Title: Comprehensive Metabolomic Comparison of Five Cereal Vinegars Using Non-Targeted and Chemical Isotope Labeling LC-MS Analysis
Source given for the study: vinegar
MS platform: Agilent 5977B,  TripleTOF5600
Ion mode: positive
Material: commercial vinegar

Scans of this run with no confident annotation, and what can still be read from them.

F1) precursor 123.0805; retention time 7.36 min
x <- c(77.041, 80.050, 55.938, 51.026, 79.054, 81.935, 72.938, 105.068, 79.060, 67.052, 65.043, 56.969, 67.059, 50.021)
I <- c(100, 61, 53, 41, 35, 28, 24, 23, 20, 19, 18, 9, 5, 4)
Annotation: Ion C8H11O+, likely [M+H]+ of C8H10O; structure open. Some main peaks are unassigned, so the spectrum may be mixed.

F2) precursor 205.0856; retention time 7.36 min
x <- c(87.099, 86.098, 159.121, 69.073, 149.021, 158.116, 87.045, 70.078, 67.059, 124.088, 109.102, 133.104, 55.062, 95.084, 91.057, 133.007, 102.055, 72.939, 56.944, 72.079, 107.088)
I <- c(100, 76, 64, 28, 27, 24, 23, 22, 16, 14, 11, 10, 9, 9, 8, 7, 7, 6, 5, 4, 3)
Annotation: Low-mass fragments fit 87.045 C4H7O2+. Formula: undetermined. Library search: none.

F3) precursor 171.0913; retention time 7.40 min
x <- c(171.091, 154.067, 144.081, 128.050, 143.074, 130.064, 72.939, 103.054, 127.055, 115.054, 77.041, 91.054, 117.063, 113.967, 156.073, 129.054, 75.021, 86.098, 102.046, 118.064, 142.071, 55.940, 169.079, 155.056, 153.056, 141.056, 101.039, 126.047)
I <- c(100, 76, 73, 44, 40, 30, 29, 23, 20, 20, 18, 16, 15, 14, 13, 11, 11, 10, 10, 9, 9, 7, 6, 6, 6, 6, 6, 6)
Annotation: Best ion formula, uncertain: C11H11N2+. The call may need more than this one scan.
Peak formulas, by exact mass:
- 171.091 C11H11N2+ precursor
- 144.081 C10H10N+
- 143.074 C10H9N+•
- 128.050 C9H6N+
- 127.055 C10H7+
- 118.064 C8H8N+
- 115.054 C9H7+
- 103.054 C8H7+
- 102.046 C8H6+•
- 101.039 C8H5+
- 91.054 C7H7+

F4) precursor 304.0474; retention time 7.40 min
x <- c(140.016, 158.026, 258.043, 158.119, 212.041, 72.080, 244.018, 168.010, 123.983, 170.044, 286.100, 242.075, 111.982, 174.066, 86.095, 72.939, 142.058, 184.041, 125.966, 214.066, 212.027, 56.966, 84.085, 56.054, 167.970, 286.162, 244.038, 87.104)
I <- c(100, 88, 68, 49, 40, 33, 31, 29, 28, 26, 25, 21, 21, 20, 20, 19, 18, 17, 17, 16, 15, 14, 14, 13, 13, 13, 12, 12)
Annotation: Precursor loses CH2O2 to 258.043. Low-mass fragments fit 72.080 C4H10N+. Formula: undetermined. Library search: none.

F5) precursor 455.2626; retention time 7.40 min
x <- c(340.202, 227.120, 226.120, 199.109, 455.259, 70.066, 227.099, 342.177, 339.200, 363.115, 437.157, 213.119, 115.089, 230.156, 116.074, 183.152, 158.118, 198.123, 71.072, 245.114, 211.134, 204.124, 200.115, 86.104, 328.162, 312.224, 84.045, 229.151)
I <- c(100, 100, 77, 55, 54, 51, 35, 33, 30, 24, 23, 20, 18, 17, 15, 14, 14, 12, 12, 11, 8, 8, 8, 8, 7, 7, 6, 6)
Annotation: Low-mass fragments fit 84.045 C4H6NO+, 70.066 C4H8N+. Formula: undetermined. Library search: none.

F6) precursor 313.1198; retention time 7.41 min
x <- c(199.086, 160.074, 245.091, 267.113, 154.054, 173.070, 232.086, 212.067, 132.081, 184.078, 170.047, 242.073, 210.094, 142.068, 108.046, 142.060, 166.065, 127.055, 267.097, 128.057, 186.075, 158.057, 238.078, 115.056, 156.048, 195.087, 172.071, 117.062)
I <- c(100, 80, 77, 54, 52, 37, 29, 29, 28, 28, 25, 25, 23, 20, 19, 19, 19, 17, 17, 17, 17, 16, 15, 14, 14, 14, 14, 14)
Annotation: Precursor loses CH2O2 to 267.113, C5H7NO3 to 184.078. Low-mass fragments fit 172.071 C6H10N3O3+, 132.081 C9H10N+, 127.055 C10H7+. Formula: undetermined. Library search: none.

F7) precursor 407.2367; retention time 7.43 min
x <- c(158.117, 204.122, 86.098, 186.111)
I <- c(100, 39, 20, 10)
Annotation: Ion C18H35N2O8+, likely [2M+H]+ of C9H17NO4; structure open. This ion alone may not settle the call.
Peak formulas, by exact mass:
- 204.122 C9H18NO4+
- 158.117 C8H16NO2+

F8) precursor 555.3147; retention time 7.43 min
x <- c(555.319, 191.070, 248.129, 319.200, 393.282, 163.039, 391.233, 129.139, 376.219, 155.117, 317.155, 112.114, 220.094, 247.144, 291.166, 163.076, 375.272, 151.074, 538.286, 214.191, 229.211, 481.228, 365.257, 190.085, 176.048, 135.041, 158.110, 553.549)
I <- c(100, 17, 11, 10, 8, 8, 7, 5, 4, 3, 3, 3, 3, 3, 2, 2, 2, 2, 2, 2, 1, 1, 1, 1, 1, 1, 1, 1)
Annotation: Ion C30H43N4O6+, likely [M+H]+ of C30H42N4O6; structure open.
Peak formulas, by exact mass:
- 555.319 C30H43N4O6+ precursor
- 391.233 C20H31N4O4+
- 317.155 C22H21O2+
- 291.166 C11H23N4O5+
- 248.129 C14H18NO3+
- 247.144 C14H19N2O2+
- 220.094 C7H14N3O5+
- 214.191 C11H24N3O+
- 191.070 C11H11O3+
- 163.076 C10H11O2+
- 163.039 C9H7O3+
- 155.117 C8H15N2O+
- 151.074 C7H9N3O+•
- 135.041 C3H7N2O4+
- 129.139 C7H17N2+

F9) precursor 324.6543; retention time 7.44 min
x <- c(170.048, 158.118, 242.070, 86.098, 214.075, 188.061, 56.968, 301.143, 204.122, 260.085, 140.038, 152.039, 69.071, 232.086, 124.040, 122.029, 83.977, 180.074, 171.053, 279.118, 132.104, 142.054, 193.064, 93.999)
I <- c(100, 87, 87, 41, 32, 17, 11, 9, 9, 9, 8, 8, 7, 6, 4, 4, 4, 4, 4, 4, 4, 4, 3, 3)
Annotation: Low-mass fragments fit 69.071 C5H9+. Formula: undetermined. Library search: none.

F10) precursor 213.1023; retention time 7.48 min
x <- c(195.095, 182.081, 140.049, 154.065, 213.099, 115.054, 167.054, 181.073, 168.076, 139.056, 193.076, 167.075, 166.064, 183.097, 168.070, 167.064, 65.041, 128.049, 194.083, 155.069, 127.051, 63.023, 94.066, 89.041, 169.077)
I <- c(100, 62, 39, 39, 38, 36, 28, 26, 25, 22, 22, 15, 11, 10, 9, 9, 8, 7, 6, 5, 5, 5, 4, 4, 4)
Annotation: Ion formula C13H13N2O+; adduct and structure open. A better scan would help confirm this.

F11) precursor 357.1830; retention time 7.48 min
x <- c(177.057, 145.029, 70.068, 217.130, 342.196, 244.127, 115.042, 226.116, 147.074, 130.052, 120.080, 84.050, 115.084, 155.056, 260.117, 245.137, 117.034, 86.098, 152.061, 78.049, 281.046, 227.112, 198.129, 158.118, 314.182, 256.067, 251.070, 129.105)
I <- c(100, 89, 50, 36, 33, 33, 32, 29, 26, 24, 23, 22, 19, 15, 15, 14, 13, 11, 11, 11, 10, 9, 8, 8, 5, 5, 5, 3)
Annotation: Low-mass fragments fit 158.118 C8H16NO2+, 86.098 C5H12N+. Formula: undetermined. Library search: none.

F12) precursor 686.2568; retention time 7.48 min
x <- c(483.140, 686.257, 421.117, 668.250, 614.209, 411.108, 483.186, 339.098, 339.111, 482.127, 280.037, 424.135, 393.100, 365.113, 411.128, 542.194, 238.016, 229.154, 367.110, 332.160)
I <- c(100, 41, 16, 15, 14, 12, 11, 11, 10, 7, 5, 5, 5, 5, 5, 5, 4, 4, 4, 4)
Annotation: Precursor loses H2O to 668.250. Formula candidates: C26H44N3O18+ 0.18. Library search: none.

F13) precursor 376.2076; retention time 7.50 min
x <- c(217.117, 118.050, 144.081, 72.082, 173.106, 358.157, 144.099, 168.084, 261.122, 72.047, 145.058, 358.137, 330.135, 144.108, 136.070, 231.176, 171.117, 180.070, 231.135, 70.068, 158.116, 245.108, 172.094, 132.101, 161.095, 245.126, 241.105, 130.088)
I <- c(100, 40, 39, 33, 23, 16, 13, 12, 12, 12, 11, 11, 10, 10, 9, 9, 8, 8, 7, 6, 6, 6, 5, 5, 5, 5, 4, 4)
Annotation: Best ion formula, uncertain: C16H30N3O7+.

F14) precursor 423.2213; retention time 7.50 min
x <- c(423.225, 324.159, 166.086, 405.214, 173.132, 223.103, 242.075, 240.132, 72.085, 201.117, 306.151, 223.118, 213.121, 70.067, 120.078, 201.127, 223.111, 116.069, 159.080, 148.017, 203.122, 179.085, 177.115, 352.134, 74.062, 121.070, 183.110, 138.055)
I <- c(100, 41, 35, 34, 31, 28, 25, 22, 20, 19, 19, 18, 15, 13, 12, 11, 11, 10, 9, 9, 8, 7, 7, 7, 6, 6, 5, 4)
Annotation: Best ion formula, uncertain: C20H31N4O6+.
Peak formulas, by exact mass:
- 423.225 C20H31N4O6+ precursor
- 405.214 C20H29N4O5+
- 223.111 C16H15O+
- 223.103 C6H15N4O5+
- 213.121 C5H17N4O5+
- 201.127 C14H17O+
- 183.110 C4H15N4O4+
- 179.085 C14H11+
- 177.115 C11H15NO+•
- 173.132 C13H17+
- 166.086 C9H12NO2+
- 159.080 C11H11O+
- 138.055 C7H8NO2+

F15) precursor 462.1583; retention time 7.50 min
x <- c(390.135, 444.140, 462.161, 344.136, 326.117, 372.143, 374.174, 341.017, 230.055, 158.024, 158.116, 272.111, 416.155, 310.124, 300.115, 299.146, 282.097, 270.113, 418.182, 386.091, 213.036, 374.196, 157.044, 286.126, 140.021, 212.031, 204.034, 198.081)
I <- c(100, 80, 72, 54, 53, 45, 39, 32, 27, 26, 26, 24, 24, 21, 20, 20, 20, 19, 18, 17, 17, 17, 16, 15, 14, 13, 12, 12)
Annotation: Precursor loses CH2O2 to 416.155, C6H8O6 to 286.126, C6H12O6 to 282.097. Formula: undetermined. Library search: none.

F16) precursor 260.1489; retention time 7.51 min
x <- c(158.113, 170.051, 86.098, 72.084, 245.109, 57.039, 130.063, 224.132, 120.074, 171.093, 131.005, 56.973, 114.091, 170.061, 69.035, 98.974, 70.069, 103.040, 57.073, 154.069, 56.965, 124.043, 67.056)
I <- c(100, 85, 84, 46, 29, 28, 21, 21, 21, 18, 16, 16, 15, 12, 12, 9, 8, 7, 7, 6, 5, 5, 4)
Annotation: Precursor loses C6H10O4 to 114.091. Low-mass fragments fit 86.098 C5H12N+. Formula: undetermined. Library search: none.

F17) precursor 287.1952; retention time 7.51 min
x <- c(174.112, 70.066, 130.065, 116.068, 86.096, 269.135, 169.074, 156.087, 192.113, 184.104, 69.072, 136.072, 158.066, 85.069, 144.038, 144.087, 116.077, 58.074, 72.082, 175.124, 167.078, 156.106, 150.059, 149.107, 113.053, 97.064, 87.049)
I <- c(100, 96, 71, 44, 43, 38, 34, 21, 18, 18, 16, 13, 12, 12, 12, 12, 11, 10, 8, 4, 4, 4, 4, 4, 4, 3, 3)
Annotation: Low-mass fragments fit 86.096 C5H12N+. Formula: undetermined. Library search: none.

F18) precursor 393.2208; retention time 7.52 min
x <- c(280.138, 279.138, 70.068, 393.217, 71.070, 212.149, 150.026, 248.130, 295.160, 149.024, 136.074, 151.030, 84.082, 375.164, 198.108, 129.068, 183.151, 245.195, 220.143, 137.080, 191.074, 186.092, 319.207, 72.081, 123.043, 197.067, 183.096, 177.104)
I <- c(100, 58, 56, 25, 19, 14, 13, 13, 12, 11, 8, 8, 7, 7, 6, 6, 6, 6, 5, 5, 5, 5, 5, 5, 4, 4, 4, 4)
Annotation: Ion formula C20H30N3O5+; adduct and structure open. The selected precursor is its M+1 isotope peak.

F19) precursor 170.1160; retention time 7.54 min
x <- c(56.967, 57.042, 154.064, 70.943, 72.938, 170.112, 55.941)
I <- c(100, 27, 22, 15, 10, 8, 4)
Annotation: Best ion formula, uncertain: C9H16NO2+. A better scan would help confirm this. Some main peaks are unassigned, so the spectrum may be mixed.
